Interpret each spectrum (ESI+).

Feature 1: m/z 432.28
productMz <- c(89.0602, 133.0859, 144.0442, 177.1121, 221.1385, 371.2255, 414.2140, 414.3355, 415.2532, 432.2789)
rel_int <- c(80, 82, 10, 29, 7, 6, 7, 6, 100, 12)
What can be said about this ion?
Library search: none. No confident formula. Low-mass fragments fit 133.0859 C6H13O3+, 89.0602 C4H9O2+. RT 4.8 min.

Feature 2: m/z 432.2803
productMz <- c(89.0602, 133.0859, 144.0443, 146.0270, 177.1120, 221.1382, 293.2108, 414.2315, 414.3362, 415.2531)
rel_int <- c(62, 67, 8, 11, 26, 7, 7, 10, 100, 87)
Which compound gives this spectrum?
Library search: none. No confident formula. Low-mass fragments fit 133.0859 C6H13O3+, 89.0602 C4H9O2+. RT 4.6 min.

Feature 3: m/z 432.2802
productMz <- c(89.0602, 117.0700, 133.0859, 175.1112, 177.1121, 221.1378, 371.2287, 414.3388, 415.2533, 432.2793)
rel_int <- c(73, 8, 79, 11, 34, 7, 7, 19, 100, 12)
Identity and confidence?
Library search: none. No confident formula. Low-mass fragments fit 133.0859 C6H13O3+, 117.0700 C9H9+, 89.0602 C4H9O2+. RT 4.8 min.

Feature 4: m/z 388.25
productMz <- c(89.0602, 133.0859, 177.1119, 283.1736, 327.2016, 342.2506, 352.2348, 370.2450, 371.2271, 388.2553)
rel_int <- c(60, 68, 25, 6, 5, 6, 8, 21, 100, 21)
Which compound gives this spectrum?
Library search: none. No confident formula. Low-mass fragments fit 133.0859 C6H13O3+, 89.0602 C4H9O2+. RT 4.7 min.

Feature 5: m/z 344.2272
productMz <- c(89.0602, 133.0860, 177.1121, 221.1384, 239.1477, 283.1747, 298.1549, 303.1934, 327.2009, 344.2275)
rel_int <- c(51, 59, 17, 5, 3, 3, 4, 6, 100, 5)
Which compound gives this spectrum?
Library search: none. No confident formula. Low-mass fragments fit 133.0860 C6H13O3+, 89.0602 C4H9O2+. RT 4.7 min.

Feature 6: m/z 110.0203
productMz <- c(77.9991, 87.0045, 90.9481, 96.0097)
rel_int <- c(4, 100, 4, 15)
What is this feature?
Likely magnesium adduct ion: MgC2H4N3O+. RT 4.6 min.

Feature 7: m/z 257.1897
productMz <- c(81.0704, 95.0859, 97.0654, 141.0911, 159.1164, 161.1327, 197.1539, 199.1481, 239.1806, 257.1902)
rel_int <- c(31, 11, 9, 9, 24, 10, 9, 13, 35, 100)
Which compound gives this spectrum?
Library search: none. No confident formula. Low-mass fragments fit 161.1327 C12H17+, 159.1164 C12H15+, 97.0654 C6H9O+, 95.0859 C7H11+, 81.0704 C6H9+. RT 4.6 min.

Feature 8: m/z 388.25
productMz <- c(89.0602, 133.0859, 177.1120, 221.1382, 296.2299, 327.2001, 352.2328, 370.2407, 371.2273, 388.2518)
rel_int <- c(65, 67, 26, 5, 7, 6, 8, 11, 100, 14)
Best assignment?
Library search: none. No confident formula. Low-mass fragments fit 133.0859 C6H13O3+, 89.0602 C4H9O2+. RT 4.9 min.

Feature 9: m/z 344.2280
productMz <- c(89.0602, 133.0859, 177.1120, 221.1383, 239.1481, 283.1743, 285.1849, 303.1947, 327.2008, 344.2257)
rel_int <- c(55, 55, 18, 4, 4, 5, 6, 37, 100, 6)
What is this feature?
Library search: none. No confident formula. Low-mass fragments fit 133.0859 C6H13O3+, 89.0602 C4H9O2+. RT 4.5 min.

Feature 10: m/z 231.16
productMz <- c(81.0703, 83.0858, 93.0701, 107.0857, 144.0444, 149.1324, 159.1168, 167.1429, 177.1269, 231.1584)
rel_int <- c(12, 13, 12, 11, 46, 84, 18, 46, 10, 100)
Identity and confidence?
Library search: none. No confident formula. Low-mass fragments fit 167.1429 C11H19O+, 159.1168 C12H15+, 83.0858 C6H11+, 81.0703 C6H9+. RT 4.9 min.

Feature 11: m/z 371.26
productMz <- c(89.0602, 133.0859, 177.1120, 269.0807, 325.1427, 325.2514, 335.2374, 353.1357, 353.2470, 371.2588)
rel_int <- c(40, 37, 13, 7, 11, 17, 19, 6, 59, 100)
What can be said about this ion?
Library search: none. No confident formula. Low-mass fragments fit 133.0859 C6H13O3+, 89.0602 C4H9O2+. RT 4.7 min.

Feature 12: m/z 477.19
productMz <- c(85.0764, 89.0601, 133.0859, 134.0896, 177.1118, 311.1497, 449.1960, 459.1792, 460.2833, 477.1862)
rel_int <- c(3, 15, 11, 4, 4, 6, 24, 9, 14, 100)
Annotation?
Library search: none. No confident formula. Low-mass fragments fit 133.0859 C6H13O3+, 89.0601 C4H9O2+, 85.0764 C4H9N2+. RT 4.8 min.

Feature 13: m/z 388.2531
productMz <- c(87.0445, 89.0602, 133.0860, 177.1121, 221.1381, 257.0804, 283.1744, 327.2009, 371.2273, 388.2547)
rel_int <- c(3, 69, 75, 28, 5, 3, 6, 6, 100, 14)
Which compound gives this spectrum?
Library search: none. No confident formula. Low-mass fragments fit 133.0860 C6H13O3+, 89.0602 C4H9O2+. RT 4.4 min.

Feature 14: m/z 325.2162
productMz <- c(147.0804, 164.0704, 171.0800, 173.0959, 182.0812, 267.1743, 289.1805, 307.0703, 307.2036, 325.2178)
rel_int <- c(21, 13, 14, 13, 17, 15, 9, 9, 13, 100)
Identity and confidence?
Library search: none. No confident formula. RT 4.4 min.

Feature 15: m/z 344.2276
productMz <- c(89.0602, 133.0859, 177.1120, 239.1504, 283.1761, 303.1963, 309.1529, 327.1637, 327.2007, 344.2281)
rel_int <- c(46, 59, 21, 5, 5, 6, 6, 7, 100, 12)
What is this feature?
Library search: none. No confident formula. Low-mass fragments fit 133.0859 C6H13O3+, 89.0602 C4H9O2+. RT 4.8 min.

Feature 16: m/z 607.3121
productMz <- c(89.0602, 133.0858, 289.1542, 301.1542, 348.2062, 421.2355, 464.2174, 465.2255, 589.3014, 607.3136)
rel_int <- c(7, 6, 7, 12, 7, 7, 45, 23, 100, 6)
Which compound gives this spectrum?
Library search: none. No confident formula. Low-mass fragments fit 133.0858 C6H13O3+, 89.0602 C4H9O2+. RT 4.7 min.

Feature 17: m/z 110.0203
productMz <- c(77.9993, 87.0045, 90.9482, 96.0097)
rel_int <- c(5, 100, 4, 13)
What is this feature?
Likely magnesium adduct ion: MgC2H4N3O+. RT 4.8 min.

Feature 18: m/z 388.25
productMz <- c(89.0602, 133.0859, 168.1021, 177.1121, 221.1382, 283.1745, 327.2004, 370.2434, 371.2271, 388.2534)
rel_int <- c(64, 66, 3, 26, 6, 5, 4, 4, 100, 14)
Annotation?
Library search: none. No confident formula. Low-mass fragments fit 133.0859 C6H13O3+, 89.0602 C4H9O2+. RT 4.6 min.

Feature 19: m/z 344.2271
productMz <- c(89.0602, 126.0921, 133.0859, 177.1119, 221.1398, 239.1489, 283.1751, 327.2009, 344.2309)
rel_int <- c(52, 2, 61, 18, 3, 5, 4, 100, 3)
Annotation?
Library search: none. No confident formula. Low-mass fragments fit 133.0859 C6H13O3+, 89.0602 C4H9O2+. RT 4.3 min.

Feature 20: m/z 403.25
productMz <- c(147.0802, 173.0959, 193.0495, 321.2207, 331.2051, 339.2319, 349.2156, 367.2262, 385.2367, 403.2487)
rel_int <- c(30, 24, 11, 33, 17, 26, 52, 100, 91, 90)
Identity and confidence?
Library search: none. No confident formula. RT 4.7 min.

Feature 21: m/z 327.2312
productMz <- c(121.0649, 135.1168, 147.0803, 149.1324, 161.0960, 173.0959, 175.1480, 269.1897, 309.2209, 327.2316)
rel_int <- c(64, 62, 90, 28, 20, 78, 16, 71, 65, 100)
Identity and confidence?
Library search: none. No confident formula. Low-mass fragments fit 149.1324 C11H17+, 135.1168 C10H15+, 121.0649 C8H9O+. RT 5.1 min.

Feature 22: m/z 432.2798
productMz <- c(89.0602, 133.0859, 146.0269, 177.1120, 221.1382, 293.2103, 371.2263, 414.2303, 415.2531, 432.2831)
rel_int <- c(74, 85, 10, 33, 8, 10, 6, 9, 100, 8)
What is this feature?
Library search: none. No confident formula. Low-mass fragments fit 133.0859 C6H13O3+, 89.0602 C4H9O2+. RT 4.5 min.

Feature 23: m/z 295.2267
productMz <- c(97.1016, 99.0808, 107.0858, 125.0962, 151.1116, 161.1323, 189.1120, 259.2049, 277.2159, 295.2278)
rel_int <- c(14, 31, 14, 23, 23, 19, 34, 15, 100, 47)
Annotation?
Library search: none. No confident formula. Low-mass fragments fit 161.1323 C12H17+, 151.1116 C10H15O+, 125.0962 C8H13O+, 107.0858 C8H11+, 99.0808 C6H11O+, 97.1016 C7H13+. RT 4.6 min.

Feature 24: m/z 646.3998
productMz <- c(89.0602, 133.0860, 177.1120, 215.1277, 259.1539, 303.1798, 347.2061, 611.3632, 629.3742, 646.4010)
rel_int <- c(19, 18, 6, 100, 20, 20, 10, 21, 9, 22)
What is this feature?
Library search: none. No confident formula. Low-mass fragments fit 133.0860 C6H13O3+, 89.0602 C4H9O2+. RT 4.4 min.

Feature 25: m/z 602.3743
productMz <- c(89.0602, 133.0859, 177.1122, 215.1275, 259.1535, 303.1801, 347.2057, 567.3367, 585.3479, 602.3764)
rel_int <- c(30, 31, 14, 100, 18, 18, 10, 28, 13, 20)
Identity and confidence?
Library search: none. No confident formula. Low-mass fragments fit 133.0859 C6H13O3+, 89.0602 C4H9O2+. RT 4.5 min.

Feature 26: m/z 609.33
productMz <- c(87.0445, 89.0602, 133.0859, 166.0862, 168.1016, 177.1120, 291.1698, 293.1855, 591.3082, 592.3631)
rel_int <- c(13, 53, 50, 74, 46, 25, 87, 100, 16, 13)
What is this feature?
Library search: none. No confident formula. Low-mass fragments fit 133.0859 C6H13O3+, 89.0602 C4H9O2+, 87.0445 C4H7O2+. RT 4.8 min.

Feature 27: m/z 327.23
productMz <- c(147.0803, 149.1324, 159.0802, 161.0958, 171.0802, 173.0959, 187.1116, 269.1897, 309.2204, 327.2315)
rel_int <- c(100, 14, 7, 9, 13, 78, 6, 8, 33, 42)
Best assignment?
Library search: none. No confident formula. Low-mass fragments fit 149.1324 C11H17+. RT 4.9 min.

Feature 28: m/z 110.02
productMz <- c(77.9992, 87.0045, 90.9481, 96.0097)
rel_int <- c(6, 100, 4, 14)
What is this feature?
Likely magnesium adduct ion: MgC2H4N3O+. RT 4.5 min.

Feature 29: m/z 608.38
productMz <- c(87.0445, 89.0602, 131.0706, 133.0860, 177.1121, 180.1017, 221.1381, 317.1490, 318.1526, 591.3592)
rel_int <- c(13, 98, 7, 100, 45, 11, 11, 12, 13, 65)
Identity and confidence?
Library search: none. No confident formula. Low-mass fragments fit 133.0860 C6H13O3+, 131.0706 C6H11O3+, 89.0602 C4H9O2+, 87.0445 C4H7O2+. RT 4.4 min.

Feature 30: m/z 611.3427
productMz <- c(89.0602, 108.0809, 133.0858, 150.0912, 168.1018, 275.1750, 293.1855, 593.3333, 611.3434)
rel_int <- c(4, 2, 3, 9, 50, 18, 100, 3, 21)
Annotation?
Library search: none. No confident formula. Low-mass fragments fit 150.0912 C9H12NO+. RT 4.8 min.

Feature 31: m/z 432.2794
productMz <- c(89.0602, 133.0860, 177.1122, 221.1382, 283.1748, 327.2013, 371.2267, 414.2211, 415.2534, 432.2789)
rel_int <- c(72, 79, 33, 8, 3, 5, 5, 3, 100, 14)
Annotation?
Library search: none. No confident formula. Low-mass fragments fit 133.0860 C6H13O3+, 89.0602 C4H9O2+. RT 4.4 min.

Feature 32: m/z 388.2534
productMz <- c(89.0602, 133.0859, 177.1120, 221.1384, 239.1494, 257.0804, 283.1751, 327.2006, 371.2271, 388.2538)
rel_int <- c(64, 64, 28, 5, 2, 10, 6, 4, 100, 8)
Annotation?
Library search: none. No confident formula. Low-mass fragments fit 133.0859 C6H13O3+, 89.0602 C4H9O2+. RT 4.3 min.

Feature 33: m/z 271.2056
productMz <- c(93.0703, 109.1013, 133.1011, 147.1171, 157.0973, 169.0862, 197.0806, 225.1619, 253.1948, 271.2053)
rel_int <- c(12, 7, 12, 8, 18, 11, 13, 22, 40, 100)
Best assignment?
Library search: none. No confident formula. Low-mass fragments fit 147.1171 C11H15+, 133.1011 C10H13+, 109.1013 C8H13+, 93.0703 C7H9+. RT 4.8 min.

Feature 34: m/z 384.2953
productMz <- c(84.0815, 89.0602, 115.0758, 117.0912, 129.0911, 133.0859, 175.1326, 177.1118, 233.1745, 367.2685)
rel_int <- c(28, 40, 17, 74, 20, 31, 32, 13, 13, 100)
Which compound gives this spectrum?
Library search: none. No confident formula. Low-mass fragments fit 133.0859 C6H13O3+, 129.0911 C7H13O2+, 117.0912 C6H13O2+, 115.0758 C6H11O2+, 89.0602 C4H9O2+, 84.0815 C5H10N+. RT 4.4 min.

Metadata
Source: Homo sapiens
Acquired on: Q Exactive
This injection: method: Q Exactive; material: feces
Title: AMG SeedGrant
